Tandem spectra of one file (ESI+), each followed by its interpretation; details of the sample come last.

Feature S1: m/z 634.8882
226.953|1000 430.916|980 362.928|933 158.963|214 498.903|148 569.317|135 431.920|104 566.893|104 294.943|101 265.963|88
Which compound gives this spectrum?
Likely inorganic or metal-containing ion. It comes off at 632 s.

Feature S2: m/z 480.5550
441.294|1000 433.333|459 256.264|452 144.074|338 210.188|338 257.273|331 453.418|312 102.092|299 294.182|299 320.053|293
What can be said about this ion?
Tentative composition C33H70N+. A better scan would help confirm this. It comes off at 656 s.

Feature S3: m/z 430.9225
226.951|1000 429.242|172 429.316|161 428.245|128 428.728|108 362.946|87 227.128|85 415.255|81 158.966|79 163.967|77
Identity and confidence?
Likely inorganic or metal-containing ion. A better scan would help confirm this. It comes off at 661 s.

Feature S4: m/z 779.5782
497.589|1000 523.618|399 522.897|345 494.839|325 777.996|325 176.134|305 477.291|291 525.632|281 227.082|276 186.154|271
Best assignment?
Tentative composition C42H84O10P+. It comes off at 682 s.

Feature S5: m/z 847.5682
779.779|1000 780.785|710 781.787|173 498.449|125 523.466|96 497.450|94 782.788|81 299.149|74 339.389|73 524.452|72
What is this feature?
Tentative composition C43H85NaO12P+. This ion alone may not settle the call. Some main peaks are unassigned, so the spectrum may be mixed. It comes off at 685 s.

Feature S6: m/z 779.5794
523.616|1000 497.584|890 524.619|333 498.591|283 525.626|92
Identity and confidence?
Tentative composition C42H84O10P+. It comes off at 686 s.

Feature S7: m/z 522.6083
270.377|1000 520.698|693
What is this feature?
Likely inorganic or metal-containing ion. A better scan would help confirm this. It comes off at 738 s.

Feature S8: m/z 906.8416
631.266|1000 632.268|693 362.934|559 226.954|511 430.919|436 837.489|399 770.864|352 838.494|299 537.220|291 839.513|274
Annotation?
Tentative composition C57H112NO6+. A better scan would help confirm this. Some main peaks are unassigned, so the spectrum may be mixed. It comes off at 751 s.

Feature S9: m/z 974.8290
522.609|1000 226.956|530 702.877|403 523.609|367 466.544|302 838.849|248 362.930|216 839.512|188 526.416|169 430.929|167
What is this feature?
Tentative composition C63H108NO6+. A better scan would help confirm this. Some main peaks are unassigned, so the spectrum may be mixed. It comes off at 751 s.

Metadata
Sample origin: Cyanobacteria
Mass spectrometer: maXis
Study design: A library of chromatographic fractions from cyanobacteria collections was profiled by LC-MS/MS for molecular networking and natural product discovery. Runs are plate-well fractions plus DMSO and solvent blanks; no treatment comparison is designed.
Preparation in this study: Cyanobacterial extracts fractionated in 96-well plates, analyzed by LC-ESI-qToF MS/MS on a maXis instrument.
Method: LC-ESI-qToF MS/MS, maXis
Title: Cyanobacteria
